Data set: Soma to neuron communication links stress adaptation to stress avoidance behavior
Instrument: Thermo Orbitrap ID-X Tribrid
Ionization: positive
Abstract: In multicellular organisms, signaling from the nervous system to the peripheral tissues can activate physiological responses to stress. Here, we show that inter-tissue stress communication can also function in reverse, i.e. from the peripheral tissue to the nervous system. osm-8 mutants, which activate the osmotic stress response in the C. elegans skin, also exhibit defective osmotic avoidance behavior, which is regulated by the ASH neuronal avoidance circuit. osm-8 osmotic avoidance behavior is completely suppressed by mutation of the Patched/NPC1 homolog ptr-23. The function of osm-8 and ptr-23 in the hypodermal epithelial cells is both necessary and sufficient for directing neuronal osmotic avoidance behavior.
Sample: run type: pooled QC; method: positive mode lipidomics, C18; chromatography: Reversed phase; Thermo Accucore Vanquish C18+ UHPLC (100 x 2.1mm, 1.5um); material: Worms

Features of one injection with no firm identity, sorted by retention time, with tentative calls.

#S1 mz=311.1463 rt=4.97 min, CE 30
strong (>30%): 121.102 [C9H13+] 123.042 [C5H8NaO2+] 109.101 [C8H13+] 95.884 112.928
Annotation: Tentative composition C14H24NaO6+. Another ion of the same compound would help confirm this. The spectrum may be mixed.

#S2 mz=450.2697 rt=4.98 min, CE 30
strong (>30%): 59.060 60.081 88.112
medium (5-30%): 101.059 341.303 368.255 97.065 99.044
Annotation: By mass alone: 99.044 C5H7O2+, 97.065 C6H9O+, 88.112 C5H14N+, 60.081 C3H10N+, 59.060 C2H7N2+. Formula: undetermined. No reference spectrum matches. The spectrum may be mixed.

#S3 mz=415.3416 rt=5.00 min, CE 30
strong (>30%): 119.086 [C9H11+] 59.060
medium (5-30%): 88.112 57.034 [C3H5O+] 300.927 57.063
Annotation: Likely formula C24H46O5 ([M+H]+, ion C24H47O5+). Likely class: Glycerolipids. This scan alone may not settle the call. The spectrum may be mixed.
Possible structures for C24H48O6 [M+H-H2O]+ (probability): 3-(2,3-Dihydroxypropoxy)-2-hydroxypropyl stearate, CCCCCCCCCCCCCCCCCC(=O)OCC(O)COCC(O)CO (10%); [2-(2,3-dihydroxypropoxy)-3-hydroxypropyl] octadecanoate, CCCCCCCCCCCCCCCCCC(=O)OCC(CO)OCC(O)CO (3%); something else (87%)

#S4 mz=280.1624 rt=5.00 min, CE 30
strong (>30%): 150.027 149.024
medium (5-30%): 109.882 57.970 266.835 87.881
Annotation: Ion formula C16H23O4+; adduct and structure open. What was isolated is the M+1 isotope of that ion.

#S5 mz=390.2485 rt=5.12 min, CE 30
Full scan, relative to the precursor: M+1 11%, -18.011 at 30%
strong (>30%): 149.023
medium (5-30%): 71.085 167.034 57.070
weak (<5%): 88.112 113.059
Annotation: By mass alone: 71.085 C5H11+, 57.070 C4H9+. Formula: undetermined. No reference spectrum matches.

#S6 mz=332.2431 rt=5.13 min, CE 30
strong (>30%): 88.112 [C5H14N+] 169.086 [C9H13O3+] 117.109 143.089 89.976
Annotation: Tentative composition C17H34NO5+. This scan alone may not settle the call. The spectrum may be mixed.

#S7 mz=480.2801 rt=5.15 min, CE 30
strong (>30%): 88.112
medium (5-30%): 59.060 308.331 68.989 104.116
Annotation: By mass alone: 88.112 C5H14N+, 59.060 C2H7N2+. Formula: undetermined. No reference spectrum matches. The spectrum may be mixed.

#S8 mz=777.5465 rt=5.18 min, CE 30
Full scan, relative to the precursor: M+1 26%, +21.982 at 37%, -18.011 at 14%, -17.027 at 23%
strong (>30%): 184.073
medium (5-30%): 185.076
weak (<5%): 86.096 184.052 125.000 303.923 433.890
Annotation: Tentatively the lipid PS 35:1 (C41H78NO10P, [M+H]+). What was isolated is the M+1 isotope of that ion.

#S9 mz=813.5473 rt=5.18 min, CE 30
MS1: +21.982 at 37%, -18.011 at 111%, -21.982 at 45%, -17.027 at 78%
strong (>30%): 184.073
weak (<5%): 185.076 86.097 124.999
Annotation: Ion formula C44H79NO10P+; adduct and structure open. Likely class: Glycerophospholipids. What was isolated is the M+1 isotope of that ion.

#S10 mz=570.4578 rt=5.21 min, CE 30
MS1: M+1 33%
strong (>30%): 133.086 [C6H13O3+] 89.060 [C4H9O2+] 177.113 [C8H17O4+]
medium (5-30%): 332.243 301.715 108.112
Annotation: Likely formula C29H60O9 ([M+NH4]+, ion C29H64NO9+). Likely class: Organooxygen compounds. This scan alone may not settle the call.
Possible structures for C29H60O9 [M+NH4]+ (probability): CCCCCCCCCCCCCOCCOCCOCCOCCOCCOCCOCCOCCO (29%); CC(C)CCCCCCCCCCOCCOCCOCCOCCOCCOCCOCCOCCO (4%); CCCCCCCCCCCCOCC(C)OCCOCCOCCOCCOCCOCCOCCO (3%); something else (64%)

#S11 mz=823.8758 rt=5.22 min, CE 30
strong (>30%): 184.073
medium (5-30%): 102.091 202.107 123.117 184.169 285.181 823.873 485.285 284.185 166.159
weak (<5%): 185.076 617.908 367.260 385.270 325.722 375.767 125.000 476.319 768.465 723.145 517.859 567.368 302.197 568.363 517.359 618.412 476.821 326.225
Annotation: By mass alone: 166.159 C11H20N+, 123.117 C9H15+, 102.091 C5H12NO+. Formula: undetermined. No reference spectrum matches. The spectrum may be mixed.

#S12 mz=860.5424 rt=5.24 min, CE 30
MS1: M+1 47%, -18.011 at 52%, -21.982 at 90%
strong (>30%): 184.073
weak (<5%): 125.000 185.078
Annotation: Tentative composition C46H80NNaO10P+. Another ion of the same compound would help confirm this.

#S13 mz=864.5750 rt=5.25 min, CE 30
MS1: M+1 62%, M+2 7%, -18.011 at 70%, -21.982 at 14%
strong (>30%): 184.073 [C5H15NO4P+]
weak (<5%): 681.456 185.077 125.000
Annotation: [M+H]+ of C48H82NO10P; a weak lead is CCCCCC=CCC(O)C=CC=CCC=CCCCC(=O)OC(COC(=O)CCCCCCCCCCc1oc(CCC)c(C)c1C)COP(=O)([O-])OCC[N+](C)(C)C or something close to it. Likely class: Glycerophospholipids.

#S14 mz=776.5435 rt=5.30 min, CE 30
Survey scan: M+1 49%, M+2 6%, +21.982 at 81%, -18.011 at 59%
strong (>30%): 184.073 [C5H15NO4P+]
weak (<5%): 86.096 185.076
Annotation: Tentatively the lipid PS 35:1 (C41H78NO10P, [M+H]+).

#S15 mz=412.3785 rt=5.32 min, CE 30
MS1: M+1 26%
strong (>30%): 412.378 [C25H50NO3+ (precursor)] 312.290 [C19H38NO2+]
medium (5-30%): 272.259 [C16H34NO2+] 301.140 255.232 [C16H31O2+] 62.060 [C2H8NO+] 189.016
weak (<5%): 108.138 341.795
Annotation: Likely formula C25H49NO3 ([M+H]+, ion C25H50NO3+).
Possible structures for C25H49NO3 [M+H]+ (probability): CCCCCCCCCCCCCC(=O)OCCN1C(C)(C)CC(O)CC1(C)C (in silico) (19%); something else (81%)
